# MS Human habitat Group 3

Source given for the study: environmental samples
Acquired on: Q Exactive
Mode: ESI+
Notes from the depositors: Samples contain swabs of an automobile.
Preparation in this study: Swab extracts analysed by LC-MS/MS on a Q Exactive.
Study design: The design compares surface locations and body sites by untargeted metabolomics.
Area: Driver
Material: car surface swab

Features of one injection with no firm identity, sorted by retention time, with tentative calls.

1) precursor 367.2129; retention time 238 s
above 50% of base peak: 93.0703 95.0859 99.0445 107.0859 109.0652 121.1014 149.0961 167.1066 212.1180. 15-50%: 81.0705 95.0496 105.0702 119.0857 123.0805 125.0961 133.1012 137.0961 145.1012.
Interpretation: Ranked ion formulas (unconfirmed): C21H27N4O2+, score 0.68; C20H31O6+, score 0.30. The first would be C21H26N4O2 as [M+H]+. Under C21H27N4O2+: fragment formulas: 212.1180 C13H14N3+, 167.1066 C10H15O2+, 149.0961 C10H13O+, 145.1012 C11H13+, 137.0961 C9H13O+, 133.1012 C10H13+, 125.0961 C8H13O+, 123.0805 C8H11O+, 121.1014 C9H13+, 119.0857 C9H11+, 109.0652 C7H9O+, 107.0859 C8H11+, 105.0702 C8H9+, 99.0445 C5H7O2+, 95.0859 C7H11+, 95.0496 C6H7O+, 93.0703 C7H9+, 81.0705 C6H9+. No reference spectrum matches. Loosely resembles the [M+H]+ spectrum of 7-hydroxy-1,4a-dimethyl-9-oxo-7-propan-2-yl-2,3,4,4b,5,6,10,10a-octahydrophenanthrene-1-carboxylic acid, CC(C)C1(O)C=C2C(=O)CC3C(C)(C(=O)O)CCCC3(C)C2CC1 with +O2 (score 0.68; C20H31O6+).

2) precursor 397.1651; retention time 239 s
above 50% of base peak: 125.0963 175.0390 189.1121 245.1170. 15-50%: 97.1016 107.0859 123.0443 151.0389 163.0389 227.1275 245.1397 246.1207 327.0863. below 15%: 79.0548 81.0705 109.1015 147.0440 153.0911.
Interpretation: Best ion formula, uncertain: C23H25O6+. (p = 0.56).
Assigned peaks: 327.0863 C18H15O6+; 245.1170 C15H17O3+; 227.1275 C12H19O4+; 189.1121 C9H17O4+; 175.0390 C10H7O3+; 163.0389 C9H7O3+; 153.0911 C9H13O2+; 151.0389 C8H7O3+; 147.0440 C9H7O2+; 125.0963 C8H13O+; 123.0443 C7H7O2+; 109.1015 C8H13+; 107.0859 C8H11+; 97.1016 C7H13+; 81.0705 C6H9+; 79.0548 C6H7+

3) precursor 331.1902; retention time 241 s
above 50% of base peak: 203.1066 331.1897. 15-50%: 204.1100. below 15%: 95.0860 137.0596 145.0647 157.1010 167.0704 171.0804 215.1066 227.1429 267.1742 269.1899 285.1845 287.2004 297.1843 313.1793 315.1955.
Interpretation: Tentatively 15-Hydroxy-7-oxodehydroabietic acid, CC(C)(O)c1ccc2c(c1)C(=O)CC1C(C)(C(=O)O)CCCC21C (C20H26O4, [M+H]+). Likely class: Prenol lipids. (p = 0.60).
Assigned peaks: 331.1897 C20H27O4+ precursor; 313.1793 C20H25O3+; 287.2004 C19H27O2+; 285.1845 C19H25O2+; 269.1899 C19H25O+; 267.1742 C19H23O+; 227.1429 C16H19O+; 215.1066 C14H15O2+; 203.1066 C13H15O2+; 171.0804 C12H11O+; 167.0704 C9H11O3+; 157.1010 C12H13+; 145.0647 C10H9O+
Possible structures for C20H26O4 [M+H]+ (probability): 0.60 15-Hydroxy-7-oxodehydroabietic acid, CC(C)(O)c1ccc2c(c1)C(=O)CC1C(C)(C(=O)O)CCCC21C; 0.40 other

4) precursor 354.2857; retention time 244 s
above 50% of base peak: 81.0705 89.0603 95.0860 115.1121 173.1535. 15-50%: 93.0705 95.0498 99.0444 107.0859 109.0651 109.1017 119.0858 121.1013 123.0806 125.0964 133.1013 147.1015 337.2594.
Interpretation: Losses from the precursor: NH3 to 337.2594. By mass alone: 133.1013 C10H13+, 125.0964 C8H13O+, 123.0806 C8H11O+, 121.1013 C9H13+, 119.0858 C9H11+, 115.1121 C7H15O+, 109.1017 C8H13+, 109.0651 C7H9O+, 107.0859 C8H11+, 99.0444 C5H7O2+, 95.0860 C7H11+, 95.0498 C6H7O+, 93.0705 C7H9+, 89.0603 C4H9O2+, 81.0705 C6H9+. Commonly read as 89.0603 (polyethylene glycol unit), though other structures fit. Formula: undetermined. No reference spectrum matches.

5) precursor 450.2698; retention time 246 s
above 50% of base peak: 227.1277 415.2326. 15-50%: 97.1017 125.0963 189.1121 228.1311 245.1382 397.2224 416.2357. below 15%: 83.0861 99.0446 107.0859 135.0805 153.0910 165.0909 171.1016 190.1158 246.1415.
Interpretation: Best ion formula, uncertain: C21H40NO9+.
Assigned peaks: 415.2326 C21H35O8+; 397.2224 C21H33O7+; 245.1382 C12H21O5+; 227.1277 C12H19O4+; 189.1121 C9H17O4+; 171.1016 C9H15O3+; 165.0909 C10H13O2+; 153.0910 C9H13O2+; 125.0963 C8H13O+; 107.0859 C8H11+; 99.0446 C5H7O2+; 97.1017 C7H13+; 83.0861 C6H11+

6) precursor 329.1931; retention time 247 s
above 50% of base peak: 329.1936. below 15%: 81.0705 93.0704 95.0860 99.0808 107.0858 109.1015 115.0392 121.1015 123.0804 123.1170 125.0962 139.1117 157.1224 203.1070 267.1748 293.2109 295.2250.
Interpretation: Best ion formula, uncertain: C13H25N6O4+. The call may need more than this one scan. (p = 0.66).
Assigned peaks: 329.1936 C13H25N6O4+ precursor; 157.1224 C9H17O2+; 139.1117 C9H15O+; 125.0962 C8H13O+; 123.1170 C9H15+; 123.0804 C8H11O+; 121.1015 C9H13+; 115.0392 C5H7O3+; 109.1015 C8H13+; 107.0858 C8H11+; 99.0808 C6H11O+; 95.0860 C7H11+; 93.0704 C7H9+; 81.0705 C6H9+
Possible structures for C13H24N6O4 [M+H]+ (probability): 0.15 H-Gly-Pro-Arg-OH, NCC(=O)N1CCCC1C(=O)NC(CCCN=C(N)N)C(=O)O; 0.85 other

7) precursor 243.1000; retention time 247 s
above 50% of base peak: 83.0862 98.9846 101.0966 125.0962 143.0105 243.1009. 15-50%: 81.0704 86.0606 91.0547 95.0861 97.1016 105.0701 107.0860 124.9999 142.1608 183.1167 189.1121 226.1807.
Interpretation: Best ion formula, uncertain: C13H16NaO3+. This ion alone may not settle the call. (p = 0.64).
Assigned peaks: 243.1009 C13H16NaO3+ precursor; 143.0105 C7H4NaO2+; 125.0962 C8H13O+; 107.0860 C8H11+; 105.0701 C8H9+; 101.0966 C6H13O+; 97.1016 C7H13+; 95.0861 C7H11+; 91.0547 C7H7+; 83.0862 C6H11+; 81.0704 C6H9+

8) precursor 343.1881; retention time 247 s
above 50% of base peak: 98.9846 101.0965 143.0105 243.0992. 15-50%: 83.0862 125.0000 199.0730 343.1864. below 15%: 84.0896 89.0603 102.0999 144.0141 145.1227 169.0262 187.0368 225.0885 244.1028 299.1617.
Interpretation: Tentatively bis(2-butoxyethyl) 2-hydroxyethyl phosphate, CCCCOCCOP(=O)(OCCO)OCCOCCCC (C14H31O7P, [M+H]+). Likely class: Organic phosphoric acids and derivatives. (p = 0.63).
Assigned peaks: 343.1864 C14H32O7P+ precursor; 243.0992 C8H20O6P+; 199.0730 C6H16O5P+; 187.0368 C4H12O6P+; 169.0262 C4H10O5P+; 143.0105 C2H8O5P+; 125.0000 C2H6O4P+; 101.0965 C6H13O+; 98.9846 H4O4P+; 89.0603 C4H9O2+; 83.0862 C6H11+
Possible structures for C14H31O7P [M+H]+ (probability): 0.63 bis(2-butoxyethyl) 2-hydroxyethyl phosphate, CCCCOCCOP(=O)(OCCO)OCCOCCCC; 0.05 CCCCOCCOCCOP(=O)(O)OCCOCCCC (in silico); 0.32 other

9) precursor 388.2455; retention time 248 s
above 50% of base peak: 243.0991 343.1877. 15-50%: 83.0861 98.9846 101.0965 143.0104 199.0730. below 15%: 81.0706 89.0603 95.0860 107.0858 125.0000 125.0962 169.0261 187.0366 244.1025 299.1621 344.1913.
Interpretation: C16H39NO7P+; most likely C16H35O7P as [M+NH4]+. No structure assigned. (p = 0.76).
Assigned peaks: 343.1877 C14H32O7P+; 299.1621 C12H28O6P+; 243.0991 C8H20O6P+; 199.0730 C6H16O5P+; 187.0366 C4H12O6P+; 169.0261 C4H10O5P+; 143.0104 C2H8O5P+; 125.0000 C2H6O4P+; 101.0965 C6H13O+; 98.9846 H4O4P+; 89.0603 C4H9O2+; 83.0861 C6H11+

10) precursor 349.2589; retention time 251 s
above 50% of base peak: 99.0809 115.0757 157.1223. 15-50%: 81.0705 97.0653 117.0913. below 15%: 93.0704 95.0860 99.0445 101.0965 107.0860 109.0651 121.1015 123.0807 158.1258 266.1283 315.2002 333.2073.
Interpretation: Best ion formula, uncertain: C18H37O6+. This ion alone may not settle the call. (p = 0.82).
Assigned peaks: 157.1223 C9H17O2+; 123.0807 C8H11O+; 121.1015 C9H13+; 117.0913 C6H13O2+; 115.0757 C6H11O2+; 109.0651 C7H9O+; 107.0860 C8H11+; 101.0965 C6H13O+; 99.0809 C6H11O+; 99.0445 C5H7O2+; 97.0653 C6H9O+; 95.0860 C7H11+; 93.0704 C7H9+; 81.0705 C6H9+

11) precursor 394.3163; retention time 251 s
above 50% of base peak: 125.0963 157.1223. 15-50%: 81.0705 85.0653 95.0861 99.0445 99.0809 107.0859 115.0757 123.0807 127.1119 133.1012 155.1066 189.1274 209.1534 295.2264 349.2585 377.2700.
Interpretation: Losses from the precursor: C2H7N to 349.2585. Ranked ion formulas (unconfirmed): C20H44NO6+, score 0.68. Under C20H44NO6+: main product ions: 349.2585 C18H37O6+, 295.2264 C18H31O3+, 209.1534 C13H21O2+, 189.1274 C13H17O+, 157.1223 C9H17O2+, 155.1066 C9H15O2+, 133.1012 C10H13+, 127.1119 C8H15O+, 125.0963 C8H13O+, 123.0807 C8H11O+, 115.0757 C6H11O2+, 107.0859 C8H11+, 99.0809 C6H11O+, 99.0445 C5H7O2+, 95.0861 C7H11+, 85.0653 C5H9O+, 81.0705 C6H9+. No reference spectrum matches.

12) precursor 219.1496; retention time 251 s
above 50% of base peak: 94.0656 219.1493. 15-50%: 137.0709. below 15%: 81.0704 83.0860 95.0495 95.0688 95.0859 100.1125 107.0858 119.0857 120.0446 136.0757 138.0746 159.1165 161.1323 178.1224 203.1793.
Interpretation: [M+H]+ of C13H18N2O, probably 1-cyclohexyl-3-phenylurea, O=C(Nc1ccccc1)NC1CCCCC1. Likely class: Benzene and substituted derivatives. (p = 0.74).
Assigned peaks: 219.1493 C13H19N2O+ precursor; 178.1224 C11H16NO+; 137.0709 C7H9N2O+; 136.0757 C8H10NO+; 100.1125 C6H14N+; 94.0656 C6H8N+; 83.0860 C6H11+
Possible structures for C13H18N2O [M+H]+ (probability): 0.74 1-cyclohexyl-3-phenylurea, O=C(Nc1ccccc1)NC1CCCCC1; 0.26 other

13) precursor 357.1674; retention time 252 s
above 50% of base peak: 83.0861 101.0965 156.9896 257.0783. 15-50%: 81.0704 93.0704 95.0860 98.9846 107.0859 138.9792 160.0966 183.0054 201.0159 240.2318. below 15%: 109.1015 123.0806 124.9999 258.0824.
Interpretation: C14H30O8P+; most likely C14H29O8P as [M+H]+. No structure assigned. (p = 0.81).
Assigned peaks: 257.0783 C8H18O7P+; 201.0159 C4H10O7P+; 183.0054 C4H8O6P+; 156.9896 C2H6O6P+; 138.9792 C2H4O5P+; 124.9999 C2H6O4P+; 123.0806 C8H11O+; 109.1015 C8H13+; 107.0859 C8H11+; 101.0965 C6H13O+; 98.9846 H4O4P+; 95.0860 C7H11+; 93.0704 C7H9+; 83.0861 C6H11+; 81.0704 C6H9+

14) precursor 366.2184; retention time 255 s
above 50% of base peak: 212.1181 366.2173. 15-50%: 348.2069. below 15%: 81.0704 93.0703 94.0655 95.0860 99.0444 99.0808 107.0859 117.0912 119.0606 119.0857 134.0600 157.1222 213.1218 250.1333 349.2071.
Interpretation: Best ion formula, uncertain: C22H28N3O2+. (p = 0.64).
Assigned peaks: 366.2173 C22H28N3O2+ precursor; 348.2069 C22H26N3O+; 250.1333 C16H16N3+; 212.1181 C13H14N3+; 157.1222 C9H17O2+; 134.0600 C8H8NO+; 119.0857 C9H11+; 119.0606 C7H7N2+; 117.0912 C6H13O2+; 107.0859 C8H11+; 99.0808 C6H11O+; 99.0444 C5H7O2+; 95.0860 C7H11+; 94.0655 C6H8N+; 93.0703 C7H9+; 81.0704 C6H9+

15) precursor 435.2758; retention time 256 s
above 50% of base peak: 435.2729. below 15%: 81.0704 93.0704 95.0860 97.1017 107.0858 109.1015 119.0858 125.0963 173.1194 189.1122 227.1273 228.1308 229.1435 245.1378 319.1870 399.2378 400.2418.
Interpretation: By mass alone: 125.0963 C8H13O+, 119.0858 C9H11+, 109.1015 C8H13+, 107.0858 C8H11+, 97.1017 C7H13+, 95.0860 C7H11+, 93.0704 C7H9+, 81.0704 C6H9+. Ranked ion formulas (unconfirmed): C25H39O6+, score 0.09. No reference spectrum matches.

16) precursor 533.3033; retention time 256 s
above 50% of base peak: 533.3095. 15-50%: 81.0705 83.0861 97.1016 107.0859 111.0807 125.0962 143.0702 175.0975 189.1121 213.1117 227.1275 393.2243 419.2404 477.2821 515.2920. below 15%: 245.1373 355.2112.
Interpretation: Losses from the precursor: H2O to 515.2920. By mass alone: 125.0962 C8H13O+, 111.0807 C7H11O+, 107.0859 C8H11+, 97.1016 C7H13+, 83.0861 C6H11+, 81.0705 C6H9+. Formula: undetermined. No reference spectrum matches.

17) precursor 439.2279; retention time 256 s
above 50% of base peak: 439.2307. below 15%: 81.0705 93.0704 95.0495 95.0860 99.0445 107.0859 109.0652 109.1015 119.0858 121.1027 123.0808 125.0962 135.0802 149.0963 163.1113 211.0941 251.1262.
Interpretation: By mass alone: 149.0963 C10H13O+, 125.0962 C8H13O+, 123.0808 C8H11O+, 119.0858 C9H11+, 109.1015 C8H13+, 109.0652 C7H9O+, 107.0859 C8H11+, 99.0445 C5H7O2+, 95.0860 C7H11+, 95.0495 C6H7O+, 93.0704 C7H9+, 81.0705 C6H9+. Formula: undetermined. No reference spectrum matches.

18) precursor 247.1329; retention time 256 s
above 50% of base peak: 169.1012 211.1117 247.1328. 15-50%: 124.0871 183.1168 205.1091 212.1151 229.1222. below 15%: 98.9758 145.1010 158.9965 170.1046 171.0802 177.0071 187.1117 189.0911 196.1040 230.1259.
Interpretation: Best ion formula, uncertain: C15H19O3+. The call may need more than this one scan. (p = 0.57).
Assigned peaks: 247.1328 C15H19O3+ precursor; 229.1222 C15H17O2+; 211.1117 C15H15O+; 189.0911 C12H13O2+; 187.1117 C13H15O+; 183.1168 C14H15+; 171.0802 C12H11O+; 169.1012 C13H13+; 145.1010 C11H13+

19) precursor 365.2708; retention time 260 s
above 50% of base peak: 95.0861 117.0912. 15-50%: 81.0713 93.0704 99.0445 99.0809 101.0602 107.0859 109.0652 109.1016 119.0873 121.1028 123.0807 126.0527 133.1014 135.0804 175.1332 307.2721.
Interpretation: By mass alone: 133.1014 C10H13+, 123.0807 C8H11O+, 117.0912 C6H13O2+, 109.1016 C8H13+, 109.0652 C7H9O+, 107.0859 C8H11+, 101.0602 C5H9O2+, 99.0809 C6H11O+, 99.0445 C5H7O2+, 95.0861 C7H11+, 93.0704 C7H9+. Formula: undetermined. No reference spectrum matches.

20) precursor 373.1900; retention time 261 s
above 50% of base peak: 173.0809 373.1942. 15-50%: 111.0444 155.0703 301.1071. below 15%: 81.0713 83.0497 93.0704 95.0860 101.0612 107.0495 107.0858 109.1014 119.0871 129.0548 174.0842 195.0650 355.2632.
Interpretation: By mass alone: 155.0703 C8H11O3+, 129.0548 C6H9O3+, 111.0444 C6H7O2+, 109.1014 C8H13+, 107.0858 C8H11+, 107.0495 C7H7O+, 95.0860 C7H11+, 93.0704 C7H9+, 83.0497 C5H7O+. Formula: undetermined. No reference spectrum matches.

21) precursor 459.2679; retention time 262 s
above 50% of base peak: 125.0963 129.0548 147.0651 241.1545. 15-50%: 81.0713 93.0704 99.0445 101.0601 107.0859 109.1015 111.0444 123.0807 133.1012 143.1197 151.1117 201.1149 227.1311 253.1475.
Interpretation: By mass alone: 151.1117 C10H15O+, 133.1012 C10H13+, 129.0548 C6H9O3+, 125.0963 C8H13O+, 123.0807 C8H11O+, 111.0444 C6H7O2+, 109.1015 C8H13+, 107.0859 C8H11+, 101.0601 C5H9O2+, 99.0445 C5H7O2+, 93.0704 C7H9+. Formula: undetermined. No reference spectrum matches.

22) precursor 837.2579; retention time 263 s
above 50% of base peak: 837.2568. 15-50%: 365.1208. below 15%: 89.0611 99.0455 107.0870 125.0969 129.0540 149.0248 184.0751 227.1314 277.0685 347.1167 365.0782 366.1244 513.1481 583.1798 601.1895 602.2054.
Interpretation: C40H46NaO18+; most likely C40H46O18 as [M+Na]+. No structure assigned. This ion alone may not settle the call. (p = 0.74).
Assigned peaks: 837.2568 C40H46NaO18+ precursor; 601.1895 C28H34NaO13+; 365.1208 C16H22NaO8+; 365.0782 C22H14NaO4+; 277.0685 C12H14NaO6+; 129.0540 C6H9O3+; 125.0969 C8H13O+

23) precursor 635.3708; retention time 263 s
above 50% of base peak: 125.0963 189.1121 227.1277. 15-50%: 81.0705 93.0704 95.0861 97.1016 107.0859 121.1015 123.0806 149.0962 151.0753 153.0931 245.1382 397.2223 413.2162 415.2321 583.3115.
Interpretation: By mass alone: 149.0962 C10H13O+, 125.0963 C8H13O+, 123.0806 C8H11O+, 121.1015 C9H13+, 107.0859 C8H11+, 97.1016 C7H13+, 95.0861 C7H11+, 93.0704 C7H9+, 81.0705 C6H9+. Ranked ion formulas (unconfirmed): C35H56O8P+, score 0.44. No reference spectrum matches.

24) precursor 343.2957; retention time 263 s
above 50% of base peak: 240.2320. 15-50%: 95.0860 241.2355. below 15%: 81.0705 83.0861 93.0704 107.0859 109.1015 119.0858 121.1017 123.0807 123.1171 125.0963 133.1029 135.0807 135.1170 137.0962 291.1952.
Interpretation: Composition C19H39N2O3+; not identified further. A better scan would help confirm this. (p = 0.98).
Assigned peaks: 240.2320 C15H30NO+; 137.0962 C9H13O+; 135.1170 C10H15+; 125.0963 C8H13O+; 123.1171 C9H15+; 123.0807 C8H11O+; 121.1017 C9H13+; 119.0858 C9H11+; 109.1015 C8H13+; 107.0859 C8H11+; 95.0860 C7H11+; 93.0704 C7H9+; 83.0861 C6H11+; 81.0705 C6H9+

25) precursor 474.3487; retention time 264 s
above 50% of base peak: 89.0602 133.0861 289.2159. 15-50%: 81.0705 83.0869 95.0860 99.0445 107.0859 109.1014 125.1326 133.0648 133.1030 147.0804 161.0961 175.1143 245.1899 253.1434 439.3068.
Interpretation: By mass alone: 133.0861 C6H13O3+, 125.1326 C9H17+, 109.1014 C8H13+, 107.0859 C8H11+, 99.0445 C5H7O2+, 95.0860 C7H11+, 89.0602 C4H9O2+, 81.0705 C6H9+. Commonly read as 133.0861 (polyethylene glycol unit), 89.0602 (polyethylene glycol unit), though other structures fit. Formula: undetermined. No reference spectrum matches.
